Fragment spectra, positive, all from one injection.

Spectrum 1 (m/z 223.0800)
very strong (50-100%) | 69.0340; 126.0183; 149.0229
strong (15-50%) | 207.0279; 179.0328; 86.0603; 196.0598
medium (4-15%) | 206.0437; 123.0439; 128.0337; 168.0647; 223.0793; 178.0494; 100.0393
By mass alone: 128.0337 C5H6NO3+, 126.0183 C5H4NO3+, 123.0439 C7H7O2+, 100.0393 C4H6NO2+, 86.0603 C4H8NO+, 69.0340 C4H5O+. Retention 7.3 min.

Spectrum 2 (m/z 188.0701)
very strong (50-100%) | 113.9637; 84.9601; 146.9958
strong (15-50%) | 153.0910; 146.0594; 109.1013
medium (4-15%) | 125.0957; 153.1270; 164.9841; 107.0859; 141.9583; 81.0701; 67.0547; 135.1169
Composition C11H10NO2+; not identified further. A better scan would help confirm this. Much of the strong signal is not assigned to this ion. Retention 3.5 min.

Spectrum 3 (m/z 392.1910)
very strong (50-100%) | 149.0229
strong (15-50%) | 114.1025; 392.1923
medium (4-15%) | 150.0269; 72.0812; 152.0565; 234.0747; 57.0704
Likely formula C18H25N5O5 ([M+H]+, ion C18H26N5O5+). Class: Carboxylic acids and derivatives. Confidence 0.76. Retention 4.9 min.
Peak assignments: 57.0704 C4H9+ | 72.0812 C4H10N+ | 114.1025 C5H12N3+ | 149.0229 C8H5O3+ | 152.0565 C5H6N5O+ | 392.1923 C18H26N5O5+ (precursor)
Possible structures for C18H25N5O5 [M+H]+ (probability): Estatin A, N=C(N)NCCCCNC(=O)C(Cc1ccccc1)NC(=O)C1OC1C(=O)O: 0.30 | other: 0.70

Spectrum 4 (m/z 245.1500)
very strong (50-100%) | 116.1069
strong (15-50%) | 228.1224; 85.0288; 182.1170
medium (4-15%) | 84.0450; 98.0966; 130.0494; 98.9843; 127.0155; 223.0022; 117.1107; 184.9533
Likely formula C11H20N2O4 ([M+H]+, ion C11H21N2O4+). Class: Carboxylic acids and derivatives. Confidence 0.74. Retention 2.6 min.
Peak assignments: 84.0450 C4H6NO+ | 85.0288 C4H5O2+ | 98.0966 C6H12N+ | 116.1069 C6H14NO+ | 130.0494 C5H8NO3+ | 182.1170 C10H16NO2+ (loss of CH5NO2) | 228.1224 C11H18NO4+ (loss of NH3)
Possible structures for C11H20N2O4 [M+H]+ (probability): CC(C)CC(C=O)NC(=O)CCC(N)C(=O)O: 0.10 | other: 0.90

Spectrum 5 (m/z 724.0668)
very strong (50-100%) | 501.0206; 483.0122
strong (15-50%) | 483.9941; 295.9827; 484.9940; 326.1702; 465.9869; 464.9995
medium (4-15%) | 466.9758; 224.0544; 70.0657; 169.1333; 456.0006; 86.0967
By mass alone: 86.0967 C5H12N+, 70.0657 C4H8N+. Retention 7.3 min.

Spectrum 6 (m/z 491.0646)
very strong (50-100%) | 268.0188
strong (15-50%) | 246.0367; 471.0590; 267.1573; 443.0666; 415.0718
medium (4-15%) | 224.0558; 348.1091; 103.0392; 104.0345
Neutral losses: HF to 471.0590. By mass alone: 104.0345 C3H6NO3+, 103.0392 C4H7O3+. Retention 7.3 min.

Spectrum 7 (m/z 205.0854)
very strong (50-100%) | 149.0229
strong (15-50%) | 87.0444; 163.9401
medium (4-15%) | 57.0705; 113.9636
Composition C12H13O3+; not identified further. A better scan would help confirm this. Confidence 0.93. Retention 4.2 min.
Peak assignments: 57.0705 C4H9+ | 87.0444 C4H7O2+ | 149.0229 C8H5O3+ (loss of C4H8)
Possible structures for C12H14O4 [M+H-H2O]+ (probability): Diethyl phthalate, CCOC(=O)c1ccccc1C(=O)OCC: 0.18 | Monobutyl phthalate, CCCCOC(=O)c1ccccc1C(=O)O: 0.10 | other: 0.72

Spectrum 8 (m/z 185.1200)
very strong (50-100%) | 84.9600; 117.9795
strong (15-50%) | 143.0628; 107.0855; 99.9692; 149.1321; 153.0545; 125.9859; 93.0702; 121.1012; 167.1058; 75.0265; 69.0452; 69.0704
No annotation. Retention 4.9 min.

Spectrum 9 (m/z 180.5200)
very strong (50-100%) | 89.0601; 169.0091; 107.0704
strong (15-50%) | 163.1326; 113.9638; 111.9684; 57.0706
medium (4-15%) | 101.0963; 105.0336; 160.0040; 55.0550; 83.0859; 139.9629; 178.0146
Not annotated. Retention 7.3 min.

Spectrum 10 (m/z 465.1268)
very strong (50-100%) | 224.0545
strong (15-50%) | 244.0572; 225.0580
Tentative formulas, best first: C24H21N2O8+, score 0.13. Retention 7.4 min.

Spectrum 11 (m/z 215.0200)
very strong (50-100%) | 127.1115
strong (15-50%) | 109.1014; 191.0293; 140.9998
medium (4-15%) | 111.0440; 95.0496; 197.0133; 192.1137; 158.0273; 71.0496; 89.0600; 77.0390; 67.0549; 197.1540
By mass alone: 111.0440 C6H7O2+. Retention 2.9 min.

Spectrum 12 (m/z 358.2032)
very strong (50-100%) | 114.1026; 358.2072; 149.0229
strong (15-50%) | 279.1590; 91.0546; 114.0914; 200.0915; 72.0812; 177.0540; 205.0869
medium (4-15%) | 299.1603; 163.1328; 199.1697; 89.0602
By mass alone: 163.1328 C8H19O3+, 114.0914 C6H12NO+, 91.0546 C7H7+, 89.0602 C4H9O2+, 72.0812 C4H10N+. Possible markers: 91.0546 (benzyl or tropylium). Retention 3.5 min.

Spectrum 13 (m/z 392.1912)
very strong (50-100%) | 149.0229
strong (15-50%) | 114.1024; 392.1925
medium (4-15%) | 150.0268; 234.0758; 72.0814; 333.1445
Likely formula C18H25N5O5 ([M+H]+, ion C18H26N5O5+). Class: Carboxylic acids and derivatives. Confidence 0.75. Retention 5.7 min.
Peak assignments: 72.0814 C4H10N+ | 114.1024 C5H12N3+ | 149.0229 C8H5O3+ | 234.0758 C12H12NO4+ | 333.1445 C17H21N2O5+ (loss of CH5N3) | 392.1925 C18H26N5O5+ (precursor)
Possible structures for C18H25N5O5 [M+H]+ (probability): Estatin A, N=C(N)NCCCCNC(=O)C(Cc1ccccc1)NC(=O)C1OC1C(=O)O: 0.30 | other: 0.70

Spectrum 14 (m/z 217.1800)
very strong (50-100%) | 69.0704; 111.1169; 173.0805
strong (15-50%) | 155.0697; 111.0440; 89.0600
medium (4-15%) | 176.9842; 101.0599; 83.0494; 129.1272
Likely formula C12H24O3 ([M+H]+, ion C12H25O3+). Confidence 0.78. Retention 5.6 min.
Peak assignments: 69.0704 C5H9+ | 83.0494 C5H7O+ | 101.0599 C5H9O2+ | 111.1169 C8H15+ | 129.1272 C8H17O+ (loss of C4H8O2)
Possible structures for C12H24O3 [M+H]+ (probability): CC(C)C(=O)OCC(C)(C)C(O)C(C)C: 0.27 | (1-hydroxy-2,2,4-trimethylpentan-3-yl) 2-methylpropanoate, CC(C)C(=O)OC(C(C)C)C(C)(C)CO: 0.05 | 3-hydroxy-2,4,4-trimethylpentyl 2-methylpropanoate, CC(C)C(=O)OCC(C)C(O)C(C)(C)C: 0.03 | other: 0.65

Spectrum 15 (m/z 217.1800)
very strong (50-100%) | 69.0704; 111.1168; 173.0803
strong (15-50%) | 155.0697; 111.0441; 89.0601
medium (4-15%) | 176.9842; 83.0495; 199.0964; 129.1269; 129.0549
Likely formula C12H24O3 ([M+H]+, ion C12H25O3+). Confidence 0.78. Retention 6.0 min.
Peak assignments: 69.0704 C5H9+ | 83.0495 C5H7O+ | 111.1168 C8H15+ | 129.1269 C8H17O+ (loss of C4H8O2)
Possible structures for C12H24O3 [M+H]+ (probability): CC(C)C(=O)OCC(C)(C)C(O)C(C)C: 0.27 | (1-hydroxy-2,2,4-trimethylpentan-3-yl) 2-methylpropanoate, CC(C)C(=O)OC(C(C)C)C(C)(C)CO: 0.05 | 3-hydroxy-2,4,4-trimethylpentyl 2-methylpropanoate, CC(C)C(=O)OCC(C)C(O)C(C)(C)C: 0.03 | other: 0.65

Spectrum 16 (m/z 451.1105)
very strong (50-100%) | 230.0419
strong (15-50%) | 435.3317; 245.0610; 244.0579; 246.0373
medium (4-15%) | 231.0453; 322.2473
Tentative formulas, best first: C16H24N2O11P+, score 0.35. Retention 7.5 min.

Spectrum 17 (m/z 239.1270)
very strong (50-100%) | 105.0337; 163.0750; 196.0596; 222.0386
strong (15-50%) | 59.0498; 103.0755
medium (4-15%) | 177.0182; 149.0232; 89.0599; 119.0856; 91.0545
Ion formula probably C13H19O4+. Confidence 0.62. Retention 7.1 min.
Peak assignments: 59.0498 C3H7O+ | 89.0599 C4H9O2+ | 91.0545 C7H7+ | 103.0755 C5H11O2+ | 105.0337 C7H5O+ | 119.0856 C9H11+ | 163.0750 C10H11O2+ (loss of C3H8O2)
Possible structures for C13H18O4 [M+H]+ (probability): 2-(2-hydroxypropoxy)propyl benzoate, CC(O)COC(C)COC(=O)c1ccccc1: 0.06 | 2-(1-hydroxypropan-2-yloxy)propyl benzoate, CC(CO)OC(C)COC(=O)c1ccccc1: 0.05 | 1-(2-hydroxypropoxy)propan-2-yl benzoate, CC(O)COCC(C)OC(=O)c1ccccc1: 0.05 | other: 0.84

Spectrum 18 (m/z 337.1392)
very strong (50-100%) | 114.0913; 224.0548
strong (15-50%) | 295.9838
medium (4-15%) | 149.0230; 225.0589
By mass alone: 114.0913 C6H12NO+. Tentative formulas, best first: C16H21N2O6+, score 0.18. Retention 7.3 min.

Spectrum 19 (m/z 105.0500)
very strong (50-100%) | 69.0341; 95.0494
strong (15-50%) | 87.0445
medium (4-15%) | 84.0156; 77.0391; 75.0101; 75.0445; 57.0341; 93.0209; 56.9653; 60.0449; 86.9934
Unassigned. Retention 2.6 min.

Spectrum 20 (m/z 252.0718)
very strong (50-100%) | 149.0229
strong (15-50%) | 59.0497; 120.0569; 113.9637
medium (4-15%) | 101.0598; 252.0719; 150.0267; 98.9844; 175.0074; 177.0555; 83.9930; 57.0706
By mass alone: 59.0497 C3H7O+. Retention 3.0 min.

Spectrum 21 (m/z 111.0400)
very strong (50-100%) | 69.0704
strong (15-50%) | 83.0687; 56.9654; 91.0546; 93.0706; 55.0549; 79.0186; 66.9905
Unassigned. Retention 2.8 min.

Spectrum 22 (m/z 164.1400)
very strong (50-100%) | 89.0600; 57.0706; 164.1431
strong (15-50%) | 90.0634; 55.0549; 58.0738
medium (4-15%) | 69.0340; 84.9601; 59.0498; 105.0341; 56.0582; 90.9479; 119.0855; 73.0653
Ion formula probably C11H18N+. Retention 7.3 min.

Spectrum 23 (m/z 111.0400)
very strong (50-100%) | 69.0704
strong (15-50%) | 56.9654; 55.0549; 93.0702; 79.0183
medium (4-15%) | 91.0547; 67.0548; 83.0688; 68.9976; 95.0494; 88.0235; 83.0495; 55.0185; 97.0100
No confident match or formula. Retention 3.1 min.

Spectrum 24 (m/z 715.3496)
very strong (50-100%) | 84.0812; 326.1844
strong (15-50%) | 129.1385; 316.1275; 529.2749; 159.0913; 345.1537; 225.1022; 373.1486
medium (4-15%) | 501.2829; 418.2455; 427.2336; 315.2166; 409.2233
Ion formula probably C37H47N8O7+. Confidence 0.63. Retention 7.5 min.
Peak assignments: 84.0812 C5H10N+ | 129.1385 C7H17N2+ | 159.0913 C10H11N2+ | 225.1022 C14H13N2O+ | 418.2455 C21H32N5O4+ | 529.2749 C26H37N6O6+

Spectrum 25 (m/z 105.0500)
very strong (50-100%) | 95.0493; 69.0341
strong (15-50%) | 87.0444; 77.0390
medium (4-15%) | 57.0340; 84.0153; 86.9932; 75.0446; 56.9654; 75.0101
Not annotated. Retention 3.2 min.

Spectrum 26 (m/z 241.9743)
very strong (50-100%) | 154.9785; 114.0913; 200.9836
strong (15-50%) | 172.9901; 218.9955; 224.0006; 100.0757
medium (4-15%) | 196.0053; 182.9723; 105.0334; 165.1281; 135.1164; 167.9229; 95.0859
Not annotated. Retention 2.7 min.

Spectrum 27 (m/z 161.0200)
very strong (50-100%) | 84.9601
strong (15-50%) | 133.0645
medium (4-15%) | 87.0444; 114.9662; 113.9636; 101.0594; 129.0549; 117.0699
Ion formula probably C7H6NaO3+. This ion alone may not settle the call. Much of the strong signal is not assigned to this ion. Retention 7.3 min.

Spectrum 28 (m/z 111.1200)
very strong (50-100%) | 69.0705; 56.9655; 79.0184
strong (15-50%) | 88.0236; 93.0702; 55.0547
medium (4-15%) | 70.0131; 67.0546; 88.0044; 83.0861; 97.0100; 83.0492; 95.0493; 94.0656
Not annotated. Retention 7.3 min.

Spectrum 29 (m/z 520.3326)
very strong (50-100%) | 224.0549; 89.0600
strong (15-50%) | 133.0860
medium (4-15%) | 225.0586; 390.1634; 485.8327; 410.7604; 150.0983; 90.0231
Ion formula probably C22H50NO12+. Confidence 0.81. Retention 7.3 min.
Peak assignments: 89.0600 C4H9O2+ | 133.0860 C6H13O3+ | 224.0549 C10H10NO5+

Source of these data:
Organisms in the study include: Bacteria, Fungi
Acquired on: Q Exactive Plus
Material: building material coupon swab
Setting: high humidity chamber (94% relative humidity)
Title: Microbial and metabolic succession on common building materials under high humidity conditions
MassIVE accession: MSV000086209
